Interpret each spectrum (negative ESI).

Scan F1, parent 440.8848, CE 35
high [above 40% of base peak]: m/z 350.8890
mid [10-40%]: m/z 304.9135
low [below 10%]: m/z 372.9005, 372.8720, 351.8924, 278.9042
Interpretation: Likely inorganic or metal-containing ion.

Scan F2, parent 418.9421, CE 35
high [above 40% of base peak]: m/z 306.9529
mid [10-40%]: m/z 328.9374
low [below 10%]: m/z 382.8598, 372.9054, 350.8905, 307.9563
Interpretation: Likely inorganic or metal-containing ion.

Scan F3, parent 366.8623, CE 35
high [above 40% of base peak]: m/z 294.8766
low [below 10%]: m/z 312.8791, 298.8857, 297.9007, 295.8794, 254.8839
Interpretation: Likely inorganic or metal-containing ion.

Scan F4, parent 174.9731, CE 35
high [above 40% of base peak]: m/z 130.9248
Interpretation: Likely inorganic or metal-containing ion.

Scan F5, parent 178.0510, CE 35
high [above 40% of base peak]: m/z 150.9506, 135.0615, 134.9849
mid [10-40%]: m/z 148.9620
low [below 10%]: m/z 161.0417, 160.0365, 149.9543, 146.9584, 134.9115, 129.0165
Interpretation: Ion formula C9H8NO3-; adduct and structure open. A better scan would help confirm this. Much of the strong signal is not assigned to this ion.

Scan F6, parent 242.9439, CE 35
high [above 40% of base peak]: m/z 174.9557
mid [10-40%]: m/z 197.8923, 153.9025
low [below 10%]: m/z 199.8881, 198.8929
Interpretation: Likely inorganic or metal-containing ion.

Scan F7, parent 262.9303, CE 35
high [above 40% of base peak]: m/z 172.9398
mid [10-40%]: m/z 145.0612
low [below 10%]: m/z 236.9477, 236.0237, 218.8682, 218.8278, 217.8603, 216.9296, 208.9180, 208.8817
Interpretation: Likely inorganic or metal-containing ion.

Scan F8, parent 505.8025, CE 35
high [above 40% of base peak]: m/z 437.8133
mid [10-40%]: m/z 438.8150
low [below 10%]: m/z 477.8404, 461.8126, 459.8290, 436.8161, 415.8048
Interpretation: Likely inorganic or metal-containing ion.

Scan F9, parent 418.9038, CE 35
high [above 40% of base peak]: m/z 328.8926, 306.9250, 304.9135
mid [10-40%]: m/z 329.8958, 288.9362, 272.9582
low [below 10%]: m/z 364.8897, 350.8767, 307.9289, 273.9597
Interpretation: Likely inorganic or metal-containing ion.

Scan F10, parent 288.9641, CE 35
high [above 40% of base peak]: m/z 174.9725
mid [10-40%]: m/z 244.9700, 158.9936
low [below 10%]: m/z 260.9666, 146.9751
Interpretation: Likely inorganic or metal-containing ion.

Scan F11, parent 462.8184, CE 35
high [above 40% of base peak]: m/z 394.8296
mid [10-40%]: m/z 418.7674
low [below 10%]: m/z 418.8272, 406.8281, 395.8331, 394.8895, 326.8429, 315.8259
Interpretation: Likely inorganic or metal-containing ion.

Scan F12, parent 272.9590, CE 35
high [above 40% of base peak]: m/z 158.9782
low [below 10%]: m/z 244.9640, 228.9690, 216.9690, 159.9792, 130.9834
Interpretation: Likely inorganic or metal-containing ion.

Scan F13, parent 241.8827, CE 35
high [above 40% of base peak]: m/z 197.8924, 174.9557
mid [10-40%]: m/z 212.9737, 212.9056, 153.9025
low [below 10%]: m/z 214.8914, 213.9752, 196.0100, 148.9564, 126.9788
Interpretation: Likely inorganic or metal-containing ion.

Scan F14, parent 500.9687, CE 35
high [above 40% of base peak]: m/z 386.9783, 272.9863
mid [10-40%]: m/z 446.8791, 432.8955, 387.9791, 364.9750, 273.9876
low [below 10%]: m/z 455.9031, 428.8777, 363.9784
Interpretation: Likely inorganic or metal-containing ion.

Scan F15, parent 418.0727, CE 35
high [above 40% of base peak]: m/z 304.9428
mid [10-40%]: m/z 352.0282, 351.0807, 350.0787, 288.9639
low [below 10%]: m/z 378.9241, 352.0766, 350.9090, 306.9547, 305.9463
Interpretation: Likely inorganic or metal-containing ion.
